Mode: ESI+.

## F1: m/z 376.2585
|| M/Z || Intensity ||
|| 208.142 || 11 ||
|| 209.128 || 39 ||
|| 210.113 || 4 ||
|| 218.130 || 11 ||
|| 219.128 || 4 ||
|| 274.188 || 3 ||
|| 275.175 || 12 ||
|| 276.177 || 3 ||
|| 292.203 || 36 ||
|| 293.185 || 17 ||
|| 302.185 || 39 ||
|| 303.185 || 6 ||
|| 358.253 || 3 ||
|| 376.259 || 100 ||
Tentatively CC(C)(C)C(=O)Nc1cc(NC(=O)C(C)(C)C)cc(NC(=O)C(C)(C)C)c1 or a related isomer (C21H33N3O3, [M+H]+). Class: Benzene and substituted derivatives. Elutes at 5.9 min.
Peak assignments: 209.128 = C11H17N2O2+; 210.113 = C11H16NO3+; 218.130 = C14H18O2+•; 275.175 = C16H23N2O2+; 292.203 = C16H26N3O2+ (loss of C5H8O); 302.185 = C17H24N3O2+ (loss of C4H10O); 376.259 = C21H34N3O3+ (precursor)
Structure candidates for C21H33N3O3 [M+H]+, most likely first: CC(C)(C)C(=O)Nc1cc(NC(=O)C(C)(C)C)cc(NC(=O)C(C)(C)C)c1 0.40; not listed 0.60

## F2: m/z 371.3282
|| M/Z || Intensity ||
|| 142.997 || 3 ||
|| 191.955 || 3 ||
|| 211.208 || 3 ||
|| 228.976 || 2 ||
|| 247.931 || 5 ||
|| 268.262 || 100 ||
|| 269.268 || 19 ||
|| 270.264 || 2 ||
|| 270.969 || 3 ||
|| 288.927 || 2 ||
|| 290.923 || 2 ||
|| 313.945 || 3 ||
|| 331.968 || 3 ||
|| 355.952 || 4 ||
Ion formula probably C21H43N2O3+. A better scan would help confirm this. Elutes at 5.9 min.

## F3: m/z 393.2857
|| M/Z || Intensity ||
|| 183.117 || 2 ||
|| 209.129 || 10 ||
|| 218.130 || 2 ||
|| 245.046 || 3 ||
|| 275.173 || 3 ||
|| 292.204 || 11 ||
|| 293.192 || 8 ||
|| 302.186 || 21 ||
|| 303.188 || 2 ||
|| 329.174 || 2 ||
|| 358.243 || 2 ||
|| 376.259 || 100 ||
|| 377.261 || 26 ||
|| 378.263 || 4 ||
Tentatively CC(C)(C)C(=O)Nc1cc(NC(=O)C(C)(C)C)cc(NC(=O)C(C)(C)C)c1 or a related isomer (C21H33N3O3, [M+NH4]+). Class: Benzene and substituted derivatives. Elutes at 5.9 min.
Peak assignments: 209.129 = C11H17N2O2+; 292.204 = C18H28O3+•; 376.259 = C21H34N3O3+ (loss of NH3)
Structure candidates for C21H33N3O3 [M+NH4]+, most likely first: CC(C)(C)C(=O)Nc1cc(NC(=O)C(C)(C)C)cc(NC(=O)C(C)(C)C)c1 0.39; N-[3,5-bis(2-methylbutanoylamino)phenyl]-2-methylbutanamide, CCC(C)C(=O)Nc1cc(NC(=O)C(C)CC)cc(NC(=O)C(C)CC)c1 0.05; not listed 0.56

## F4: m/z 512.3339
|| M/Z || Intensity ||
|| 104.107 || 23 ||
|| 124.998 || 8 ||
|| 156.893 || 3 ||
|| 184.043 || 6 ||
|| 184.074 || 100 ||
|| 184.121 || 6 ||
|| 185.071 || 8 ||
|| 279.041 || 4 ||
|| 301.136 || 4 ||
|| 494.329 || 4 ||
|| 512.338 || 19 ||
Tentatively the lipid LPC 16:0;O (C24H50NO8P, [M+H]+). Elutes at 6.2 min.
Peak assignments: 104.107 = C5H14NO+; 184.074 = C5H15NO4P+; 512.338 = C24H51NO8P+ (precursor)

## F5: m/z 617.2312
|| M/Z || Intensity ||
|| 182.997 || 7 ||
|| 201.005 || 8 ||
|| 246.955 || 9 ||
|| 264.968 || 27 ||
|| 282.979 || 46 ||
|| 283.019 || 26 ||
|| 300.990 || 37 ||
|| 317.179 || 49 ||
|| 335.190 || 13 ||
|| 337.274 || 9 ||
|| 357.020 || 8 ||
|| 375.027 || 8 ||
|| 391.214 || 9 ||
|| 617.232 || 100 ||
Tentative formulas, best first: C26H41N4O9S2+ 0.10. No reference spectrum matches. Elutes at 6.3 min.

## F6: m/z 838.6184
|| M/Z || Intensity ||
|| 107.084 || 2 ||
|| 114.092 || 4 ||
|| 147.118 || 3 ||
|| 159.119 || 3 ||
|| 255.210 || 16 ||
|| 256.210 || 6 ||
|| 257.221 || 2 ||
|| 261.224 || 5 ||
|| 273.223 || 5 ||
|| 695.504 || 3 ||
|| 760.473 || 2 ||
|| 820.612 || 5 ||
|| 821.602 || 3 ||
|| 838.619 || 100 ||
Ion formula probably C51H84NO8+. Elutes at 6.5 min.

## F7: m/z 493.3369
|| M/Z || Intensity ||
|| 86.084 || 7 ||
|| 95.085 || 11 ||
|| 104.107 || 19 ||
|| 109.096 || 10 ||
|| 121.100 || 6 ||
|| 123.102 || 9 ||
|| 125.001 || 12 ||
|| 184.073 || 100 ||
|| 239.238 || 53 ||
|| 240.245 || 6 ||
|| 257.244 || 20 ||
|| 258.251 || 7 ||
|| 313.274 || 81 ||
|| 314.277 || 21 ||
Losses from the precursor: C6H12O6 to 313.274. By mass alone: 104.107 C5H14NO+. Formula: undetermined. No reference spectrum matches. Elutes at 6.7 min.

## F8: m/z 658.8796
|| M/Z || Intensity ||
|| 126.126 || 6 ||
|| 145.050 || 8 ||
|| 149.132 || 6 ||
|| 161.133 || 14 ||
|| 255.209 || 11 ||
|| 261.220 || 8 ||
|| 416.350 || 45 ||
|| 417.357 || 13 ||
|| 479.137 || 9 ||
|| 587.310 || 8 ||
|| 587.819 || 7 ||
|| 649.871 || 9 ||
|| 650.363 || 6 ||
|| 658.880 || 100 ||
By mass alone: 161.133 C12H17+, 149.132 C11H17+. Formula: undetermined. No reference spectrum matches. Elutes at 6.8 min.

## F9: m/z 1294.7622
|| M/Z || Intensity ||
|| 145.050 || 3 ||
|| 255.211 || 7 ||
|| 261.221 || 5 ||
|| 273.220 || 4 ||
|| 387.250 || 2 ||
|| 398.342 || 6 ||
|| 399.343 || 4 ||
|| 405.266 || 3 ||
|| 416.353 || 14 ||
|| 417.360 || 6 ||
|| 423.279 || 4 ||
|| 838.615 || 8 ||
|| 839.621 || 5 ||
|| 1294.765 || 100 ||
Formula: undetermined. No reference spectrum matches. Elutes at 6.8 min.

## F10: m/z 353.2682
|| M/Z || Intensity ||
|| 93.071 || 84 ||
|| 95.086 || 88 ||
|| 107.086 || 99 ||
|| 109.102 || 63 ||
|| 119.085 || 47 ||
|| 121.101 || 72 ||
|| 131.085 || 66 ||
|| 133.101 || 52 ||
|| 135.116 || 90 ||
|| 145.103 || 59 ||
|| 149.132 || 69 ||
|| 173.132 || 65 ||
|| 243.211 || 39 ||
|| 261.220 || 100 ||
Likely formula C21H36O4 ([M+H]+, ion C21H37O4+). Elutes at 6.8 min.
Peak assignments: 93.071 = C7H9+; 95.086 = C7H11+; 107.086 = C8H11+; 109.102 = C8H13+; 119.085 = C9H11+; 121.101 = C9H13+; 131.085 = C10H11+; 133.101 = C10H13+; 149.132 = C11H17+; 173.132 = C13H17+; 243.211 = C18H27+

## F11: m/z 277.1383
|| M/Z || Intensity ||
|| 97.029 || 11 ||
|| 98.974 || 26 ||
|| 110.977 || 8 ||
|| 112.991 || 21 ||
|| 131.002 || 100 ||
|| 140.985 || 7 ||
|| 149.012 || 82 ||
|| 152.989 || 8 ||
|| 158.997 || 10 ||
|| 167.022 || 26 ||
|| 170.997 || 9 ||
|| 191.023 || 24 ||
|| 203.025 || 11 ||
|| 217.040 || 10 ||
Likely calcium adduct ion: CaC11H27NO2S+. Elutes at 6.8 min.

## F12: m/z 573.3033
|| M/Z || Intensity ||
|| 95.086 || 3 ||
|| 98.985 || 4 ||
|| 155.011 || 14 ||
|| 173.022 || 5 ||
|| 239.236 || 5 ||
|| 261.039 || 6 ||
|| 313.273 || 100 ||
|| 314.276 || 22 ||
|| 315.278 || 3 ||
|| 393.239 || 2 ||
Likely the lipid LPI 16:0 (C25H49O12P, [M+H]+). Elutes at 6.8 min.
Peak assignments: 155.011 = C3H8O5P+; 173.022 = C3H10O6P+; 261.039 = C13H9O6+; 313.273 = C19H37O3+

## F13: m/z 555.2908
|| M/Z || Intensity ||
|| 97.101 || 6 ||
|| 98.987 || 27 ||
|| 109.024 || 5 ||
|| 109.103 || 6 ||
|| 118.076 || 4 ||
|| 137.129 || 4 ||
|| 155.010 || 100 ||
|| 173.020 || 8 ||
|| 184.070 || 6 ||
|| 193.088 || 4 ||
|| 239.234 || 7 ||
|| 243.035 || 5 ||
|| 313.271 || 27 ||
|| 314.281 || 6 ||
Likely the lipid LPI 16:0 (C25H49O12P, [M+H-H2O]+). A better scan would help confirm this. Elutes at 6.8 min.
Peak assignments: 97.101 = C7H13+; 155.010 = C3H8O5P+; 173.020 = C3H10O6P+

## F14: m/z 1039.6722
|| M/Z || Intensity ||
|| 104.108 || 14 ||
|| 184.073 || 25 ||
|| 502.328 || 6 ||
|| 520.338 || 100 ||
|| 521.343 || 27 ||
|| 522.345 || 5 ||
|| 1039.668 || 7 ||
Ion formula probably C52H101N2O14P2+. Much of the strong signal is not assigned to this ion. Elutes at 6.9 min.

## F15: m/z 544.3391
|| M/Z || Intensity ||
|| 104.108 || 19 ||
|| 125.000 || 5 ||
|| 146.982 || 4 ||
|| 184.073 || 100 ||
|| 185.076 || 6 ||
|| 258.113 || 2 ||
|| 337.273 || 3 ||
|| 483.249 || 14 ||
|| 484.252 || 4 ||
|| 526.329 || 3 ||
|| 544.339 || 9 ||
Likely the lipid LPC 20:4 (C28H50NO7P, [M+H]+). Elutes at 6.9 min.
Peak assignments: 104.108 = C5H14NO+; 125.000 = C2H6O4P+; 184.073 = C5H15NO4P+; 544.339 = C28H51NO7P+ (precursor)

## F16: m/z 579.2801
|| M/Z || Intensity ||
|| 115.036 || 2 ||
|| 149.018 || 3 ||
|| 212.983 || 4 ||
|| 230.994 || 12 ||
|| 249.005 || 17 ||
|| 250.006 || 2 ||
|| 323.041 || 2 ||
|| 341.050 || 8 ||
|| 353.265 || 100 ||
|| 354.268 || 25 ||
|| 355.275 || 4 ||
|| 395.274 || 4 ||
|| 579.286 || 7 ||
Tentatively the lipid SQMG 16:0 (C25H48O11S, [M+Na]+). Elutes at 7.2 min.
Peak assignments: 230.994 = C6H8NaO6S+; 249.005 = C6H10NaO7S+; 341.050 = C9H18NaO10S+; 353.265 = C19H38NaO4+; 579.286 = C25H48NaO11S+ (precursor)

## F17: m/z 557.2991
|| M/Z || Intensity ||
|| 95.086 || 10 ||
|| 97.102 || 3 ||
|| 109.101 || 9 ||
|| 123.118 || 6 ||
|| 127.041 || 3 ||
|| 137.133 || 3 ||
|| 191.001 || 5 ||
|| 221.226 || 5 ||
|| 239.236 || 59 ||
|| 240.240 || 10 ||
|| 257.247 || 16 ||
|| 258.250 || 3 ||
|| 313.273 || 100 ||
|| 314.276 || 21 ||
Tentatively the lipid SQMG 16:0 (C25H48O11S, [M+H]+). Elutes at 7.2 min.
Peak assignments: 95.086 = C7H11+; 109.101 = C8H13+; 123.118 = C9H15+; 191.001 = C6H7O5S+; 221.226 = C16H29+; 239.236 = C16H31O+; 257.247 = C16H33O2+; 313.273 = C19H37O3+

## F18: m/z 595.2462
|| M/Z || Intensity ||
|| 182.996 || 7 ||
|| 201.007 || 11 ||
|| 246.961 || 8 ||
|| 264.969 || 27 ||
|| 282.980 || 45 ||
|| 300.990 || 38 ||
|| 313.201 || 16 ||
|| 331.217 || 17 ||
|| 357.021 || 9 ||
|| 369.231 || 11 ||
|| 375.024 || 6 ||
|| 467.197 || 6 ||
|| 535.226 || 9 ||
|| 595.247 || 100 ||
Losses from the precursor: C2H4O2 to 535.226. Formula: undetermined. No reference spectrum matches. Elutes at 7.2 min.

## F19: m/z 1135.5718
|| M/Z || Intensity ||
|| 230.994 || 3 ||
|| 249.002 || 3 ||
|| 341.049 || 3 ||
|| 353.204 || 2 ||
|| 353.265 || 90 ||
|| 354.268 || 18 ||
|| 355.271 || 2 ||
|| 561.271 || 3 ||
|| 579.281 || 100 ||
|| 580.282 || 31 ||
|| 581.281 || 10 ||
Ion formula probably C50H96NaO22S2+. Much of the strong signal is not assigned to this ion. Elutes at 7.2 min.

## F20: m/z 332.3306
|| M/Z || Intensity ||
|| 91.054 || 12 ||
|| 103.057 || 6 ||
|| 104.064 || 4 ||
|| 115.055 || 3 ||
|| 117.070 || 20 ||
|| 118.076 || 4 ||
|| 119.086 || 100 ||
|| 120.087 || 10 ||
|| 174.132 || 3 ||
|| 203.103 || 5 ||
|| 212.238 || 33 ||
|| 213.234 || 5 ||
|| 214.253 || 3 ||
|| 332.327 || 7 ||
Tentatively dodecyl-[(4-ethylphenyl)methyl]-dimethylazanium, CCCCCCCCCCCC[N+](C)(C)Cc1ccc(CC)cc1 or a related isomer (C23H42N, [M]+). Elutes at 7.6 min.
Peak assignments: 91.054 = C7H7+; 117.070 = C9H9+; 119.086 = C9H11+; 212.238 = C14H30N+; 332.327 = C23H42N+ (precursor)
Structure candidates for C23H42N [M]+, most likely first: dodecyl-[(4-ethylphenyl)methyl]-dimethylazanium, CCCCCCCCCCCC[N+](C)(C)Cc1ccc(CC)cc1 0.59; not listed 0.41

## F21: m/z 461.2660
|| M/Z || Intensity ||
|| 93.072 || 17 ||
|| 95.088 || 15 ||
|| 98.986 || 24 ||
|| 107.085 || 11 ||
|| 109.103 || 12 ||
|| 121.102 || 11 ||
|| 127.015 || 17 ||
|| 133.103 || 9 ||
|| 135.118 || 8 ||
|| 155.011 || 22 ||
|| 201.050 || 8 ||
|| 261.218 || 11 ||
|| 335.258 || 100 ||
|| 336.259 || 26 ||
Tentatively CCC=CCC=CCC=CCCCCCCCC(=O)OCC(O)COP(=O)(O)OCC or a related isomer (C23H41O7P, [M+H]+). Elutes at 7.7 min.
Peak assignments: 107.085 = C8H11+; 121.102 = C9H13+; 127.015 = C2H8O4P+; 155.011 = C3H8O5P+; 335.258 = C21H35O3+
Structure candidates for C23H41O7P [M+H]+, most likely first: CCC=CCC=CCC=CCCCCCCCC(=O)OCC(O)COP(=O)(O)OCC 0.31; CCC=CCC=CCC=CCCCCCCCC(=O)OC(CO)COP(=O)(O)OCC (in silico) 0.04; not listed 0.65

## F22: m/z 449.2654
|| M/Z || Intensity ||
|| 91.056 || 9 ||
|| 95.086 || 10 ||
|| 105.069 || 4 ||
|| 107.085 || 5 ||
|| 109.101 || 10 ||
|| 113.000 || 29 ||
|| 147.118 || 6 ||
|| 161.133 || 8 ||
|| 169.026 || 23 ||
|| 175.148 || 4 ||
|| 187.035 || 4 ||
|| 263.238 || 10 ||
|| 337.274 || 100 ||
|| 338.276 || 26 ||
Tentatively CCCCCC=CCC=CCCCCCCCC(=O)OCC(O)COP(=O)(O)OC or a related isomer (C22H41O7P, [M+H]+). Elutes at 8.1 min.
Peak assignments: 95.086 = C7H11+; 109.101 = C8H13+; 113.000 = CH6O4P+; 147.118 = C11H15+; 161.133 = C12H17+; 169.026 = C4H10O5P+; 263.238 = C18H31O+; 337.274 = C21H37O3+
Structure candidates for C22H41O7P [M+H]+, most likely first: CCCCCC=CCC=CCCCCCCCC(=O)OCC(O)COP(=O)(O)OC 0.28; CCCCCC=CCC=CCCCCCCCC(=O)OC(CO)COP(=O)(O)OC (in silico) 0.05; not listed 0.67

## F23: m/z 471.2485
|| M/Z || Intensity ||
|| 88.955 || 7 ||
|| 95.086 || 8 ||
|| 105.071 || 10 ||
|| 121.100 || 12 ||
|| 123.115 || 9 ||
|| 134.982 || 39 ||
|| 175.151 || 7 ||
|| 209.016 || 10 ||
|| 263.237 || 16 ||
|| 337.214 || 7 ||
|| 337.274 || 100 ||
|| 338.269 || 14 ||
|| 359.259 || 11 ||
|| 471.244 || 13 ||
Tentatively CCCCCC=CCC=CCCCCCCCC(=O)OCC(O)COP(=O)(O)OC or a related isomer (C22H41O7P, [M+Na]+). A better scan would help confirm this. Elutes at 8.1 min.
Peak assignments: 95.086 = C7H11+; 105.071 = C8H9+; 134.982 = CH5NaO4P+; 263.237 = C18H31O+; 337.274 = C21H37O3+; 471.244 = C22H41NaO7P+ (precursor)
Structure candidates for C22H41O7P [M+Na]+, most likely first: CCCCCC=CCC=CCCCCCCCC(=O)OCC(O)COP(=O)(O)OC 0.54; CCCCCC=CCC=CCCCCCCCC(=O)OC(CO)COP(=O)(O)OC (in silico) 0.04; not listed 0.42

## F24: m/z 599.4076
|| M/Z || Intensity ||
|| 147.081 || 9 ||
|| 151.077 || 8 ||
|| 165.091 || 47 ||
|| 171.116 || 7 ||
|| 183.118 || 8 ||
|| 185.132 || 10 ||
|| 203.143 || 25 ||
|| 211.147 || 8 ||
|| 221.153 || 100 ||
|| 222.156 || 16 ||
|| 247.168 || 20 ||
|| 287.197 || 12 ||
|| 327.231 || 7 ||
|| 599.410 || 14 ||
Ion formula probably C40H55O4+. Elutes at 8.4 min.

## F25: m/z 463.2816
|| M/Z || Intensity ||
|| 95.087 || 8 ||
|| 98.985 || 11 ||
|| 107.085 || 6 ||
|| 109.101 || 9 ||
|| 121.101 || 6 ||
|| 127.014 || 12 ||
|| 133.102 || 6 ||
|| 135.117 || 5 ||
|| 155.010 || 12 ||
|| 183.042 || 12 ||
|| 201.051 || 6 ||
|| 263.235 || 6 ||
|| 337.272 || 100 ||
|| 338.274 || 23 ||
Ion formula probably C23H44O7P+. A better scan would help confirm this. Elutes at 8.5 min.

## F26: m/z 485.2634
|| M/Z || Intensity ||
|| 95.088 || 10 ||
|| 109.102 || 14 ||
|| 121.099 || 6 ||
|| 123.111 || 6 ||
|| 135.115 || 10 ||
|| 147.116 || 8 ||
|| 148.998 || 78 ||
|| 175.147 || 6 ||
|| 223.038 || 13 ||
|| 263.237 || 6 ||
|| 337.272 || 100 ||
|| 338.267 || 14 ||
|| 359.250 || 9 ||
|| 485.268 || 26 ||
Tentatively CCCCCC=CCC=CCCCCCCCC(=O)OCC(O)COP(=O)(O)OCC or a related isomer (C23H43O7P, [M+Na]+). Class: Glycerophospholipids. Elutes at 8.5 min.
Peak assignments: 148.998 = C2H7NaO4P+; 263.237 = C18H31O+; 337.272 = C19H38NaO3+; 485.268 = C23H43NaO7P+ (precursor)
Structure candidates for C23H43O7P [M+Na]+, most likely first: CCCCCC=CCC=CCCCCCCCC(=O)OCC(O)COP(=O)(O)OCC 0.18; CCCCCC=CCC=CCCCCCCCC(=O)OCC(O)COP(=O)(OC)OC (in silico) 0.07; not listed 0.75

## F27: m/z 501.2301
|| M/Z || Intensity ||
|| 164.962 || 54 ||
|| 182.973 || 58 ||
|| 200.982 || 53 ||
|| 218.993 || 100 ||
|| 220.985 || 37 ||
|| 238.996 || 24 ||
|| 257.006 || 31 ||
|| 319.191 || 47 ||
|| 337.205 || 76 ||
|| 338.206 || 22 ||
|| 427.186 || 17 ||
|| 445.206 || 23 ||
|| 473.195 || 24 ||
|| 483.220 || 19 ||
Losses from the precursor: H2O to 483.220. Formula: undetermined. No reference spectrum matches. Elutes at 8.6 min.

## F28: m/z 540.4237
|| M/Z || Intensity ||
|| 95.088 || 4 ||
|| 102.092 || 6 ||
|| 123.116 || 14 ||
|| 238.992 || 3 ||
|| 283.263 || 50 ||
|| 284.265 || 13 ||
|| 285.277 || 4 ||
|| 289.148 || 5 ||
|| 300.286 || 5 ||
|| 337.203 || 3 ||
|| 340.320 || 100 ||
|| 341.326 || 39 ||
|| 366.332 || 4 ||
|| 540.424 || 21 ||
Likely formula C31H57NO6 ([M+H]+, ion C31H58NO6+). Elutes at 8.6 min.
Peak assignments: 102.092 = C5H12NO+; 123.116 = C9H15+; 283.263 = C18H35O2+; 340.320 = C21H42NO2+; 540.424 = C31H58NO6+ (precursor)
Structure candidates for C31H57NO6 [M+H]+, most likely first: CCCCCCCCCCCCCCCC(=O)OCCN1C(C)(C)CC(OC(=O)CCC(=O)O)CC1(C)C (in silico) 0.23; not listed 0.77

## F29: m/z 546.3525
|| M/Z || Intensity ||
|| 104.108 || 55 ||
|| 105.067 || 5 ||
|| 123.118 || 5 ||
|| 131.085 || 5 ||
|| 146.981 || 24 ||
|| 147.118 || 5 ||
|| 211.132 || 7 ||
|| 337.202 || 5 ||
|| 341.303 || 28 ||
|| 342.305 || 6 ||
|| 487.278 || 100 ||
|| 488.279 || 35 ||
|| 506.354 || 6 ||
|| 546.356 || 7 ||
Tentatively the lipid LPC 18:0 (C26H54NO7P, [M+Na]+). A better scan would help confirm this. Elutes at 8.7 min.
Peak assignments: 123.118 = C9H15+; 131.085 = C10H11+; 146.981 = C2H5NaO4P+; 147.118 = C11H15+; 487.278 = C23H45NaO7P+ (loss of C3H9N); 546.356 = C26H54NNaO7P+ (precursor)

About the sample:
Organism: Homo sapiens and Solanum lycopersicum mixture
MS platform: maXis
Run details: extract: 70/30 methanol/water, SPE Oasis HLB; material: mixture of human serum (NIST SRM 1950), human fecal extracts and tomato seedling extract; serum percent: 25
Title: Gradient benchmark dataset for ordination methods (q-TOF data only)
